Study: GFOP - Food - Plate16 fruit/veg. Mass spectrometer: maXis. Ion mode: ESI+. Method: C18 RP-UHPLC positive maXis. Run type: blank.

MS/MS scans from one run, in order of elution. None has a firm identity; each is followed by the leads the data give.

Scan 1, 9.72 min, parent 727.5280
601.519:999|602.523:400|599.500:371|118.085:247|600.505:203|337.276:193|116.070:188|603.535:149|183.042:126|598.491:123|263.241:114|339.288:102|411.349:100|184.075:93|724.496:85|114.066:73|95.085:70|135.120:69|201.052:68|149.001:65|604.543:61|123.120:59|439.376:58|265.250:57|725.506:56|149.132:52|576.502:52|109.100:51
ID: [M+H]+ of C41H75O8P; a weak lead is CCCCCC=CCC=CCCCCCCCC(=O)OC(COC(=O)CCCCCCCC=CCCCCCCCC)COP(=O)(O)OCC or something close to it.
Assigned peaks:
  m/z 603.535 C39H71O4+
  m/z 601.519 C39H69O4+
  m/z 599.500 C39H67O4+
  m/z 439.376 C27H51O4+
  m/z 339.288 C21H39O3+
  m/z 201.052 C5H14O6P+
  m/z 183.042 C5H12O5P+
  m/z 149.132 C11H17+
  m/z 109.100 C8H13+
  m/z 95.085 C7H11+
Chance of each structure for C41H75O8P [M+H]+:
  CCCCCC=CCC=CCCCCCCCC(=O)OC(COC(=O)CCCCCCCC=CCCCCCCCC)COP(=O)(O)OCC: 59%
  CCCCCC=CCC=CCCCCCCCCCC(=O)OC(COC(=O)CCCCCCCC=CCCCCCC)COP(=O)(O)OCC: 4%
  something else: 37%

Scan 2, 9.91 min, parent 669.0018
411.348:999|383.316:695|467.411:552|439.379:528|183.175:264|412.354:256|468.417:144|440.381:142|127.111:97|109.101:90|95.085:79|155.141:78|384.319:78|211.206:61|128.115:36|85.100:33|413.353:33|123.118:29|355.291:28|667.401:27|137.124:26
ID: Small ions: 109.101 C8H13+, 95.085 C7H11+.

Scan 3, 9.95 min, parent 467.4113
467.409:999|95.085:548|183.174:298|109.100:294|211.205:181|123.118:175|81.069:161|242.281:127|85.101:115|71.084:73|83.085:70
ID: Formula candidates: C29H55O4+ 0.55. The first would be C29H54O4 as [M+H]+. Assuming C29H55O4+: fragments: 211.205 C14H27O+, 183.174 C12H23O+, 123.118 C9H15+, 109.100 C8H13+, 95.085 C7H11+, 85.101 C6H13+, 83.085 C6H11+, 81.069 C6H9+.

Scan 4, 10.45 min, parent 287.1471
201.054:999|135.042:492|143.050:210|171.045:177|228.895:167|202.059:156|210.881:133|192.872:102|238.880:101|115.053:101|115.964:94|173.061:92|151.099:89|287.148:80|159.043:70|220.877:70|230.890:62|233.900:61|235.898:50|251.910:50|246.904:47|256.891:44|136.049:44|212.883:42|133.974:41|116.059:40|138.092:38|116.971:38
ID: The ion is C17H20NO3+. The selected precursor is its M+1 isotope peak.

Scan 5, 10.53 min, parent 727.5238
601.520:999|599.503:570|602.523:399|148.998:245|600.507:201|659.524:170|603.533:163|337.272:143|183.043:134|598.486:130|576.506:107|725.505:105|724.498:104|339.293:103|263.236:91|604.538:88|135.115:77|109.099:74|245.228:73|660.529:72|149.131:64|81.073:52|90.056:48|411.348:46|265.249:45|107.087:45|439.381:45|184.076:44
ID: [M+H]+ of C41H75O8P; a weak lead is CCCCCC=CCC=CCCCCCCCC(=O)OC(COC(=O)CCCCCCCC=CCCCCCCCC)COP(=O)(O)OCC or something close to it.
Assigned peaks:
  m/z 603.533 C39H71O4+
  m/z 601.520 C39H69O4+
  m/z 599.503 C39H67O4+
  m/z 411.348 C25H47O4+
  m/z 337.272 C21H37O3+
  m/z 263.236 C18H31O+
Chance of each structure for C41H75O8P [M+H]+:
  CCCCCC=CCC=CCCCCCCCC(=O)OC(COC(=O)CCCCCCCC=CCCCCCCCC)COP(=O)(O)OCC: 59%
  CCCCCC=CCC=CCCCCCCCCCC(=O)OC(COC(=O)CCCCCCCC=CCCCCCC)COP(=O)(O)OCC: 4%
  something else: 37%

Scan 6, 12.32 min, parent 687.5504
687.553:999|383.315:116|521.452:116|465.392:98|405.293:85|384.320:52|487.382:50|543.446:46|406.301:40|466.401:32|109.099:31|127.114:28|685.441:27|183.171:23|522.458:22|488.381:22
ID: Likely formula C41H76O6 ([M+Na]+, ion C41H76NaO6+). Class: Glycerolipids. This scan alone may not settle the call.
Assigned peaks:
  m/z 687.553 precursor
  m/z 521.452 C31H62NaO4+
  m/z 383.315 C23H43O4+

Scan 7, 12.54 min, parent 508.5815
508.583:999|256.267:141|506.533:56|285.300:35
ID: Tentative composition C35H74N+.
